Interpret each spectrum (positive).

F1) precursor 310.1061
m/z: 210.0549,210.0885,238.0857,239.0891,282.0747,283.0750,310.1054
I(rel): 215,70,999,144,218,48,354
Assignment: Mass differences fit C2H4 to 282.0747. Tentative composition C18H16NO4+. Eluted at 2.7 min.

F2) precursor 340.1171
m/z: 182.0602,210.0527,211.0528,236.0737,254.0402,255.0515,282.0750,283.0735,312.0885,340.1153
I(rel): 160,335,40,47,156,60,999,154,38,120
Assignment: Tentative composition C19H18NO5+. Eluted at 3.0 min.

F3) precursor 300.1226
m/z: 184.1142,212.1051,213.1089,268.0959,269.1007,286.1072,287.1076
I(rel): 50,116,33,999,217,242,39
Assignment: Mass differences fit CH4O to 268.0959. Likely formula C17H17NO4 ([M+H]+, ion C17H18NO4+). Eluted at 4.8 min.

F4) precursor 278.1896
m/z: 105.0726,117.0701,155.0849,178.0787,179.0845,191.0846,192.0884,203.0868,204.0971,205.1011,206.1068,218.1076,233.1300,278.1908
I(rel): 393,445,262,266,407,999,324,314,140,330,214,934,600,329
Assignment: Ion formula C20H24N+; adduct and structure open. A better scan would help confirm this. Eluted at 4.9 min.

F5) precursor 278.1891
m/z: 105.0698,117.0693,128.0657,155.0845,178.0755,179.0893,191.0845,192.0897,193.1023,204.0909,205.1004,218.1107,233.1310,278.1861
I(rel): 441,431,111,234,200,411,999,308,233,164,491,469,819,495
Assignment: Mass differences fit C2H7N to 233.1310. Fragments with one fitting formula: 105.0698 C8H9+. Eluted at 5.0 min.

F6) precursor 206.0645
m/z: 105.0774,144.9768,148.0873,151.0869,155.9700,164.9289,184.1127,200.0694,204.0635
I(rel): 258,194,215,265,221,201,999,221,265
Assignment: Fragments with one fitting formula: 151.0869 C8H11N2O+. Eluted at 5.3 min.

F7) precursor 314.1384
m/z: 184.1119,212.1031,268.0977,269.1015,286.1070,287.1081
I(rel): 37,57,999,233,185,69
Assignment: Mass differences fit C2H4 to 286.1070. Likely Coumarin 314, CCOC(=O)c1cc2cc3c4c(c2oc1=O)CCCN4CCC3 (C18H19NO4, [M+H]+). Likely class: Coumarins and derivatives. A better scan would help confirm this. Eluted at 5.7 min.
Candidates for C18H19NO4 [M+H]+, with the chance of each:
- Coumarin 314, CCOC(=O)c1cc2cc3c4c(c2oc1=O)CCCN4CCC3: 82%
- something else: 18%

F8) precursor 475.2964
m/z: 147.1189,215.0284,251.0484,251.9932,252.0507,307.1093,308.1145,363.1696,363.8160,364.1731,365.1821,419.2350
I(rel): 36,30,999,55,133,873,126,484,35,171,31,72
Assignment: Ion formula C28H44O4P+; adduct and structure open. A better scan would help confirm this. Eluted at 7.1 min.

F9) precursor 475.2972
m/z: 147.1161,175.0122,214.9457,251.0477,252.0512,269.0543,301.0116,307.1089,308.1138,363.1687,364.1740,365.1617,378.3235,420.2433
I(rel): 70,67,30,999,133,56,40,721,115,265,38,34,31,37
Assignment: Tentatively bis(2,4-ditert-butylphenyl) hydrogen phosphate, CC(C)(C)c1ccc(OP(=O)(O)Oc2ccc(C(C)(C)C)cc2C(C)(C)C)c(C(C)(C)C)c1 (C28H43O4P, [M+H]+). Likely class: Organic phosphoric acids and derivatives. A better scan would help confirm this. Eluted at 7.2 min.
Candidates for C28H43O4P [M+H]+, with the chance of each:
- bis(2,4-ditert-butylphenyl) hydrogen phosphate, CC(C)(C)c1ccc(OP(=O)(O)Oc2ccc(C(C)(C)C)cc2C(C)(C)C)c(C(C)(C)C)c1: 54%
- something else: 46%

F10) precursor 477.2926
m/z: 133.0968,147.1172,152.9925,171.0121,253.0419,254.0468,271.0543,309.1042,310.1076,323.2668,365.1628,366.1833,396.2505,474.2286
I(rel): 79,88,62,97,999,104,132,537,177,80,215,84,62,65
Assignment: Fragments with one fitting formula: 147.1172 C11H15+, 133.0968 C5H13N2O2+. Eluted at 8.9 min.

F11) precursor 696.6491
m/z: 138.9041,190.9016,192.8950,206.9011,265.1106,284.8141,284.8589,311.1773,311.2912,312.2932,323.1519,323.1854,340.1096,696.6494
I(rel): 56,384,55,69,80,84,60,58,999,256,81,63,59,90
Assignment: Tentative composition C43H86NO5+. A better scan would help confirm this. Much of the strong signal is not assigned to this ion. Eluted at 9.4 min.

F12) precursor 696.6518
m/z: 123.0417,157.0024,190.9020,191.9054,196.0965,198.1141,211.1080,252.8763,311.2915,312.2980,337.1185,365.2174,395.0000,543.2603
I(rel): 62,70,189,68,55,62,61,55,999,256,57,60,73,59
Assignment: Tentative composition C43H86NO5+. Eluted at 9.5 min.

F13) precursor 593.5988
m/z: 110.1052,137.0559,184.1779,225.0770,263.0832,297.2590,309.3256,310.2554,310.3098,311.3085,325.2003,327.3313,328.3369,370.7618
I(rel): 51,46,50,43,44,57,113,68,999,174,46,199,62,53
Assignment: Tentative composition C38H77N2O2+. A better scan would help confirm this. Eluted at 9.5 min.
Candidates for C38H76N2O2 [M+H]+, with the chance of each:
- CCCCCCCCCCCCCCCCCC(=O)NCCNC(=O)CCCCCCCCCCCCCCCCC: 32%
- CC(C)CCCCCCCCCCCCCCC(=O)NCCNC(=O)CCCCCCCCCCCCCCC(C)C: 3%
- something else: 65%

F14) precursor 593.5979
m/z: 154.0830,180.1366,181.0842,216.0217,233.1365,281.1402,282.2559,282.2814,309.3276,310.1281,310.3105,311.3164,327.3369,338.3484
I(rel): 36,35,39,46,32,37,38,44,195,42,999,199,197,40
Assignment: Likely CCCCCCCCCCCCCCCCCC(=O)NCCNC(=O)CCCCCCCCCCCCCCCCC or a close isomer (C38H76N2O2, [M+H]+). Likely class: Fatty Acyls. Eluted at 9.5 min.
Candidates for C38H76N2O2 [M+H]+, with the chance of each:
- CCCCCCCCCCCCCCCCCC(=O)NCCNC(=O)CCCCCCCCCCCCCCCCC: 73%
- something else: 27%

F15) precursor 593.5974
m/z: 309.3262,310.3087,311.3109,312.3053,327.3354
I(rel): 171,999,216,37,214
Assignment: Tentative composition C38H77N2O2+. A better scan would help confirm this. Eluted at 9.5 min.

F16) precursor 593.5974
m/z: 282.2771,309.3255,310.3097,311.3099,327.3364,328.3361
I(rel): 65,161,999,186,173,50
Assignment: Likely CCCCCCCCCCCCCCCCCC(=O)NCCNC(=O)CCCCCCCCCCCCCCCCC or a close isomer (C38H76N2O2, [M+H]+). Likely class: Fatty Acyls. Eluted at 9.6 min.
Candidates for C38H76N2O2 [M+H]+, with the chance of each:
- CCCCCCCCCCCCCCCCCC(=O)NCCNC(=O)CCCCCCCCCCCCCCCCC: 75%
- something else: 25%

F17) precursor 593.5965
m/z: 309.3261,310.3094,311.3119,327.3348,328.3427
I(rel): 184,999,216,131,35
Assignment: Ion formula C38H77N2O2+; adduct and structure open. Eluted at 9.6 min.

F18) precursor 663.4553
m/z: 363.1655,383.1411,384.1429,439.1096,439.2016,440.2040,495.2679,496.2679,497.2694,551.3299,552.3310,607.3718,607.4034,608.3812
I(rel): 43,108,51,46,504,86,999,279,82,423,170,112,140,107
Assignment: Likely Tris(2,4-di-tert-butylphenyl)phosphate, CC(C)(C)c1ccc(OP(=O)(Oc2ccc(C(C)(C)C)cc2C(C)(C)C)Oc2ccc(C(C)(C)C)cc2C(C)(C)C)c(C(C)(C)C)c1 (C42H63O4P, [M+H]+). Likely class: Organic phosphoric acids and derivatives. Eluted at 10.3 min.
Candidates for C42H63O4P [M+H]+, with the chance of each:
- Tris(2,4-di-tert-butylphenyl)phosphate, CC(C)(C)c1ccc(OP(=O)(Oc2ccc(C(C)(C)C)cc2C(C)(C)C)Oc2ccc(C(C)(C)C)cc2C(C)(C)C)c(C(C)(C)C)c1: 80%
- something else: 20%

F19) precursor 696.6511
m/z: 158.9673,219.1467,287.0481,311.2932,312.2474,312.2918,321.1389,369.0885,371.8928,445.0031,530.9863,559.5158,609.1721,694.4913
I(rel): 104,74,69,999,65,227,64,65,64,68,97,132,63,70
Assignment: Ion formula C43H86NO5+; adduct and structure open. Eluted at 10.4 min.

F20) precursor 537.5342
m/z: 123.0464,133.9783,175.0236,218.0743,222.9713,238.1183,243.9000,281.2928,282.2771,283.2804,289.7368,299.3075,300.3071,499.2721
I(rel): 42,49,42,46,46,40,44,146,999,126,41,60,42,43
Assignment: Ion formula C34H69N2O2+; adduct and structure open. A better scan would help confirm this. Eluted at 10.4 min.

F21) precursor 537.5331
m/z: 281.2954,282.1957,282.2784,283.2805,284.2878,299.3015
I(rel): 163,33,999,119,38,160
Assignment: Tentatively N-[2-(hexadecanoylamino)ethyl]hexadecanamide, CCCCCCCCCCCCCCCC(=O)NCCNC(=O)CCCCCCCCCCCCCCC or a related isomer (C34H68N2O2, [M+H]+). A better scan would help confirm this. Eluted at 10.4 min.
Candidates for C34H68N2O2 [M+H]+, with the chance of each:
- N-[2-(hexadecanoylamino)ethyl]hexadecanamide, CCCCCCCCCCCCCCCC(=O)NCCNC(=O)CCCCCCCCCCCCCCC: 68%
- something else: 32%

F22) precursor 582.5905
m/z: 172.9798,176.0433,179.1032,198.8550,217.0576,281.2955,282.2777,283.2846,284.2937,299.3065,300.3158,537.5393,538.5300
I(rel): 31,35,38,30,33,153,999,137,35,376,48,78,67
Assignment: Tentative composition C36H76N3O2+. Eluted at 10.4 min.

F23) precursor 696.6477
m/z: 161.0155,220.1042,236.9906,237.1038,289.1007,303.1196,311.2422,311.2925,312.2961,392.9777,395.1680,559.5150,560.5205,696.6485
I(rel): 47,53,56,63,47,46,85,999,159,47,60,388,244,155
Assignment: Tentative composition C43H86NO5+. A better scan would help confirm this. Eluted at 10.4 min.

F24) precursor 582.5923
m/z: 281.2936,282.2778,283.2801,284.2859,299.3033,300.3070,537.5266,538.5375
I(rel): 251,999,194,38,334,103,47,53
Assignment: Tentative composition C36H76N3O2+. A better scan would help confirm this. Eluted at 10.5 min.

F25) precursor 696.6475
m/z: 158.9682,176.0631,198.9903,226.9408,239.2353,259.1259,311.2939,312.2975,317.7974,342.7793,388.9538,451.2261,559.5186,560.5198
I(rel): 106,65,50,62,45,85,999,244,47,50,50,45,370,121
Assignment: Tentative composition C43H86NO5+. A better scan would help confirm this. Eluted at 10.5 min.

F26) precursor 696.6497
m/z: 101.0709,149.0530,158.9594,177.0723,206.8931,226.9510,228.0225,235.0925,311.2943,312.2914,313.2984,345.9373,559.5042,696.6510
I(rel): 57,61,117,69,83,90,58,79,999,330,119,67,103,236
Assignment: Tentative composition C43H86NO5+. Eluted at 10.6 min.

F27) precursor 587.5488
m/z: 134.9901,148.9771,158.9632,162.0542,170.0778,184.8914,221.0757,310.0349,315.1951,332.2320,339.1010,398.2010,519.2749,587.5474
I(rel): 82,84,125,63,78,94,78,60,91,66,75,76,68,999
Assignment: Tentative composition C36H72N2NaO2+. This ion alone may not settle the call. Eluted at 11.3 min.

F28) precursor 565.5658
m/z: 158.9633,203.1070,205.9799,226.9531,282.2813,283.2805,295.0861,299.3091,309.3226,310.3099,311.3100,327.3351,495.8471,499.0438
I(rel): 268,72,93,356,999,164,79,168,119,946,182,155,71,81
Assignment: Ion formula C36H73N2O2+; adduct and structure open. A better scan would help confirm this. Eluted at 11.5 min.

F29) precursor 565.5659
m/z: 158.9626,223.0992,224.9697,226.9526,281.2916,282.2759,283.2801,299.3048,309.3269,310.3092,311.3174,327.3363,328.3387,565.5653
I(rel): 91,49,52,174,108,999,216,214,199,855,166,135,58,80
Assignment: Ion formula C36H73N2O2+; adduct and structure open. A better scan would help confirm this. Eluted at 11.5 min.

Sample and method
Mass spectrometer: Q Exactive
Run type: standard
Material: standard mix
Title: Coral Organelles
MassIVE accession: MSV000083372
